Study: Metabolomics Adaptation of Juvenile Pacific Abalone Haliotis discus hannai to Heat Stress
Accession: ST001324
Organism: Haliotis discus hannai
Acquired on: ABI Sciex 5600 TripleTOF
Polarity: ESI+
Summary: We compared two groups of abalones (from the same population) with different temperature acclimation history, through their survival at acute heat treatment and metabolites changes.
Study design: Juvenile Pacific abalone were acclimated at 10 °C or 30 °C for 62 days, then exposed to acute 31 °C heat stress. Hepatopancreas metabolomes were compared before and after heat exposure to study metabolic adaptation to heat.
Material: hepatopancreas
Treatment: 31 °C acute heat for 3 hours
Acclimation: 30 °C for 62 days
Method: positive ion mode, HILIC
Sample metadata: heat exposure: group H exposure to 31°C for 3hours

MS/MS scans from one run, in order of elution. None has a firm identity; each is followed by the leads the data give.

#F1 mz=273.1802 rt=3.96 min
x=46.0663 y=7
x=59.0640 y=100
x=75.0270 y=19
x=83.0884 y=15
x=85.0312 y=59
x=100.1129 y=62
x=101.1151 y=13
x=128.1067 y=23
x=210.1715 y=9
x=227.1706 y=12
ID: Low-mass fragments fit 100.1129 C6H14N+, 46.0663 C2H8N+.

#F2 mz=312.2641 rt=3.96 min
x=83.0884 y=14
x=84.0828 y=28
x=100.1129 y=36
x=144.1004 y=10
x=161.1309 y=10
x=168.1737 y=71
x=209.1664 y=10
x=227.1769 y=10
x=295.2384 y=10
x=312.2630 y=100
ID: Low-mass fragments fit 100.1129 C6H14N+, 84.0828 C5H10N+. Possible markers: 84.0828 (lysine or pipecolate immonium).

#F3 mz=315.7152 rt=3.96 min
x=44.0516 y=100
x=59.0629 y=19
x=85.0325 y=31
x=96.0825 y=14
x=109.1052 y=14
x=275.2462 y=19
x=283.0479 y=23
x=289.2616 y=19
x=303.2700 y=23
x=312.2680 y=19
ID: Low-mass fragments fit 96.0825 C6H10N+. The spectrum may be mixed.

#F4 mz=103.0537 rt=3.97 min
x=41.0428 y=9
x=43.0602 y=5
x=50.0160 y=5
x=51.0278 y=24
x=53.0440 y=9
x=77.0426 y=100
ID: The ion is C8H7+. May be an in-source fragment. Some main peaks are unassigned, so the spectrum may be mixed.

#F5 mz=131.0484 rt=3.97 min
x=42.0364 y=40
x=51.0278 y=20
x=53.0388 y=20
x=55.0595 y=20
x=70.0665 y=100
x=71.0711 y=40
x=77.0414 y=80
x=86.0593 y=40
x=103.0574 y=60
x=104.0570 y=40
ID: No confident match or formula.

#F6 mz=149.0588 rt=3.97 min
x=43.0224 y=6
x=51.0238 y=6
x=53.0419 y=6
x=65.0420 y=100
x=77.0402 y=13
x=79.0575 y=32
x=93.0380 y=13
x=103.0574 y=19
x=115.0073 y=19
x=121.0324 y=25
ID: Best ion formula, uncertain: C9H9O2+. Some main peaks are unassigned, so the spectrum may be mixed.

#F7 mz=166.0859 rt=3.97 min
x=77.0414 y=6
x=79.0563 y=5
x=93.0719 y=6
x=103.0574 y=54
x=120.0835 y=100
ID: Best ion formula, uncertain: C9H12NO2+. A better scan would help confirm this.

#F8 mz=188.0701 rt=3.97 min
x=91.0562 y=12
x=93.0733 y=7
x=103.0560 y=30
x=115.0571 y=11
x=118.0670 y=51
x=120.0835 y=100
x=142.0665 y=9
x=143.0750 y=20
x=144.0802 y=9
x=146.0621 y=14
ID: The ion is C11H10NO2+.
Peak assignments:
  146.0621 C9H8NO+
  142.0665 C10H8N+
  118.0670 C8H8N+
  103.0560 C8H7+
  91.0562 C7H7+

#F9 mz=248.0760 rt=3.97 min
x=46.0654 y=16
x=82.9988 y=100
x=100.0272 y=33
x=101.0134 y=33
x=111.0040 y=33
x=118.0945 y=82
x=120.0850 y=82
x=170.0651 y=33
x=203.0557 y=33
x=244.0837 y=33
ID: Precursor loses CH3NO to 203.0557. Low-mass fragments fit 46.0654 C2H8N+.

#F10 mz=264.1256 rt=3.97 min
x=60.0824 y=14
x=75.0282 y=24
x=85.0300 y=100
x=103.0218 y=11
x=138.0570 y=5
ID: The ion is C11H22NO4S+. Class: Fatty Acyls.
Peak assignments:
  138.0570 C7H8NO2+
  103.0218 C4H7OS+
  85.0300 C4H5O2+
  75.0282 C3H7S+
  60.0824 C3H10N+
Structure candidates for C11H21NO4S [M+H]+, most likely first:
  CSCCC(=O)OC(CC(=O)[O-])C[N+](C)(C)C: 0.30
  other: 0.70

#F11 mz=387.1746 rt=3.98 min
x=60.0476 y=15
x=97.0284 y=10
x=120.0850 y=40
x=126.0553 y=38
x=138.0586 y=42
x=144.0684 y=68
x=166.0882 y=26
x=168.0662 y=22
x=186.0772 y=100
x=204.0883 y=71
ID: Best ion formula, uncertain: C17H27N2O8+.
Peak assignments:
  204.0883 C8H14NO5+
  186.0772 C8H12NO4+
  168.0662 C8H10NO3+
  166.0882 C9H12NO2+
  126.0553 C6H8NO2+
  97.0284 C5H5O2+
Structure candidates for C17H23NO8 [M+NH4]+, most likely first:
  CC(=O)NC1C(OC(Cc2ccccc2)C(=O)O)OC(CO)C(O)C1O (in silico): 0.11
  COc1cc(C(C)=O)ccc1OC1OC(CO)C(O)C(O)C1NC(C)=O: 0.08
  other: 0.81

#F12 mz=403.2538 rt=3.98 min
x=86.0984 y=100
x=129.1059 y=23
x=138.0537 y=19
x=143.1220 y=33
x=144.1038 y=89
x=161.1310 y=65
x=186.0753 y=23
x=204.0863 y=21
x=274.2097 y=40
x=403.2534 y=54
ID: Low-mass fragments fit 86.0984 C5H12N+. Possible markers: 86.0984 (leucine or isoleucine immonium).

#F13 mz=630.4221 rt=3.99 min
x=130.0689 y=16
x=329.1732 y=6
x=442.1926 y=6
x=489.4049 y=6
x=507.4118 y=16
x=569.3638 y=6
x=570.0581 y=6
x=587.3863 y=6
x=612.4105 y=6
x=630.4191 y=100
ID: Precursor loses C2H8NO4P to 489.4049.

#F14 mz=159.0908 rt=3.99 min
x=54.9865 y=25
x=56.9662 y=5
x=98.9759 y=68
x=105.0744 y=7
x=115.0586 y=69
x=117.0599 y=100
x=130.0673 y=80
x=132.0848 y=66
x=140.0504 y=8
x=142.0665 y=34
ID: Best ion formula, uncertain: C10H11N2+. This spectrum alone may not be enough to confirm it. Some main peaks are unassigned, so the spectrum may be mixed.

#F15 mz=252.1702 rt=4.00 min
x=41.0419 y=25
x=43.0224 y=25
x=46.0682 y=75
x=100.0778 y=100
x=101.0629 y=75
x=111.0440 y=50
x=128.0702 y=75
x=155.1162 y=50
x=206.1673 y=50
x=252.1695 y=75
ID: Precursor loses CH2O2 to 206.1673. Low-mass fragments fit 100.0778 C5H10NO+.

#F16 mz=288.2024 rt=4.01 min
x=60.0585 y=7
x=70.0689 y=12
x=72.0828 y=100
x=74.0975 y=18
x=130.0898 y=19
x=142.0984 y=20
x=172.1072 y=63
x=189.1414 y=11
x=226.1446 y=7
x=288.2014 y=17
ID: Low-mass fragments fit 74.0975 C4H12N+, 72.0828 C4H10N+.

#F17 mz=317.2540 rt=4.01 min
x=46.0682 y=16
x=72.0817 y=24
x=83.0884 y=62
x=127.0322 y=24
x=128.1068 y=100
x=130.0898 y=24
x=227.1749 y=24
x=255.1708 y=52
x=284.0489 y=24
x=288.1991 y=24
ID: Low-mass fragments fit 72.0817 C4H10N+.

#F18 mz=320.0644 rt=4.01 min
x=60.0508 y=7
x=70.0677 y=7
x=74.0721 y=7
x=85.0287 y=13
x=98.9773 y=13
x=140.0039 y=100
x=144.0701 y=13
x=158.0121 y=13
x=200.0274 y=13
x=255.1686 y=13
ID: Precursor loses C6H10O5 to 158.0121, C6H12O6 to 140.0039. Low-mass fragments fit 74.0721 C2H8N3+.

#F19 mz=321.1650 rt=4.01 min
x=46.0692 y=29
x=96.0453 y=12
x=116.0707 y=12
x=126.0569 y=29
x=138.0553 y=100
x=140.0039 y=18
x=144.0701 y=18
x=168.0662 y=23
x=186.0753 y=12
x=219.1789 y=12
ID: The ion is C16H26NaO5+. Another ion of the same compound would help confirm this. Some main peaks are unassigned, so the spectrum may be mixed.

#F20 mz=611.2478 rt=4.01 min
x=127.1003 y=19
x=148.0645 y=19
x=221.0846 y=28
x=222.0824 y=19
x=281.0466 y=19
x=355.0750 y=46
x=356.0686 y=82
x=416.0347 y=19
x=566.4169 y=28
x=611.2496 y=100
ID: Best ion formula, uncertain: C33H39O11+. This spectrum alone may not be enough to confirm it. Some main peaks are unassigned, so the spectrum may be mixed.

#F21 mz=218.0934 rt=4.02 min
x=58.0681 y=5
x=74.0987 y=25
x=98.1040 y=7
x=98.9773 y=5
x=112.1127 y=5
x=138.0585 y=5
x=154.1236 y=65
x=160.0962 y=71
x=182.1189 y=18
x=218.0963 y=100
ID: Precursor loses HCl to 182.1189. Low-mass fragments fit 112.1127 C7H14N+.

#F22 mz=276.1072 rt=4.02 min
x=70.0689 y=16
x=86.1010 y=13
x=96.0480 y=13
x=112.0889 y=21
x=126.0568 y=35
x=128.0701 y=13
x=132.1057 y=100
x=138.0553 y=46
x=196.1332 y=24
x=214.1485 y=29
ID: Best ion formula, uncertain: C11H18NO7+. Some main peaks are unassigned, so the spectrum may be mixed.

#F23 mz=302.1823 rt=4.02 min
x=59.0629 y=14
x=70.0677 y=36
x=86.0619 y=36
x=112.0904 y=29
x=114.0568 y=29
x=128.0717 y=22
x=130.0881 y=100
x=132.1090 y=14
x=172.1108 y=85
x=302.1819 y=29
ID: Low-mass fragments fit 114.0568 C5H8NO2+, 86.0619 C4H8NO+.

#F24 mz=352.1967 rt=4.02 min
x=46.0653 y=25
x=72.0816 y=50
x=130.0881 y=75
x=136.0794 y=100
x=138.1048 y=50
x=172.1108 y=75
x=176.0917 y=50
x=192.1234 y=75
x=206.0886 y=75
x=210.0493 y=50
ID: Low-mass fragments fit 72.0816 C4H10N+, 46.0653 C2H8N+.

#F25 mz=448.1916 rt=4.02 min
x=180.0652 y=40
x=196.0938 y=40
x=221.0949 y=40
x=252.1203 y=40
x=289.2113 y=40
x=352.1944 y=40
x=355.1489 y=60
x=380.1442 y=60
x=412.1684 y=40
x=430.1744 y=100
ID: Unknown.

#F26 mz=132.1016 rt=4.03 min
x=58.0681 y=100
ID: The ion is C6H14NO2+. Some main peaks are unassigned, so the spectrum may be mixed.

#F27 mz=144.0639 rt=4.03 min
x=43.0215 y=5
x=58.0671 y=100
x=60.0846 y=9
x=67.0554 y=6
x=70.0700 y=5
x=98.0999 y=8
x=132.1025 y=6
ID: Best ion formula, uncertain: C6H10NO3+. A better scan would help confirm this.
Peak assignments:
  67.0554 C5H7+
  58.0671 C3H8N+

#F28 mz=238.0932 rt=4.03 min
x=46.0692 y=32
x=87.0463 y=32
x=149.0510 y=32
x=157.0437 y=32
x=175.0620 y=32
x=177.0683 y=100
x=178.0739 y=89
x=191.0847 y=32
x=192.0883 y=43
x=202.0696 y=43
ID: The ion is C9H12N5O3+. Some main peaks are unassigned, so the spectrum may be mixed.

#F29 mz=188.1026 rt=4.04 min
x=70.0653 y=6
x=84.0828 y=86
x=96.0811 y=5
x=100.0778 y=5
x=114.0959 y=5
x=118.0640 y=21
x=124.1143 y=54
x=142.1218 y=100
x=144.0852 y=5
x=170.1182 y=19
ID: Best ion formula, uncertain: C7H14N3O3+. This spectrum alone may not be enough to confirm it. Some main peaks are unassigned, so the spectrum may be mixed.

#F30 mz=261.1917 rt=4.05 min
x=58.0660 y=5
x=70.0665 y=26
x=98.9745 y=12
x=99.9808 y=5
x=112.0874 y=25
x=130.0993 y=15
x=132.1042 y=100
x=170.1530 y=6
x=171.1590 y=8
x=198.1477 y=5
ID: Low-mass fragments fit 70.0665 C4H8N+, 58.0660 C3H8N+. Possible markers: 70.0665 (proline immonium). Formula candidates: C11H25N4O3+ 0.15.

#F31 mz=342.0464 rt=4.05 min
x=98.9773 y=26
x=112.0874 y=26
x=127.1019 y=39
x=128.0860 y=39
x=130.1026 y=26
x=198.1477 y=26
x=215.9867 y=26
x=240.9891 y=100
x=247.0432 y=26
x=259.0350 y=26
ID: No confident match or formula. The spectrum may be mixed.

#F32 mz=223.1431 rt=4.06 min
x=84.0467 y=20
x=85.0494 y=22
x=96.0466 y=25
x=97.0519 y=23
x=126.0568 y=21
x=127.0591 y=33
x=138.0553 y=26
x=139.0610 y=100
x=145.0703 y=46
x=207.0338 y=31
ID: Best ion formula, uncertain: C12H19N2O2+. Some main peaks are unassigned, so the spectrum may be mixed.

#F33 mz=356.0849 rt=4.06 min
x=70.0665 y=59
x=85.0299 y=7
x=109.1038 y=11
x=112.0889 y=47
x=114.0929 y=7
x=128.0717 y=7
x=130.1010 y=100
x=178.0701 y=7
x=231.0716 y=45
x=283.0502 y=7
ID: Low-mass fragments fit 85.0299 C4H5O2+, 70.0665 C4H8N+. Possible markers: 70.0665 (proline immonium).

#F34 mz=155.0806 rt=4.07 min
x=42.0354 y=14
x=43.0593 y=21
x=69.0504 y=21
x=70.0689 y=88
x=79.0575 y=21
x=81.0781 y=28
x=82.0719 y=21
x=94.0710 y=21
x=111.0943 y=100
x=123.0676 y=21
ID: Low-mass fragments fit 42.0354 C2H4N+.
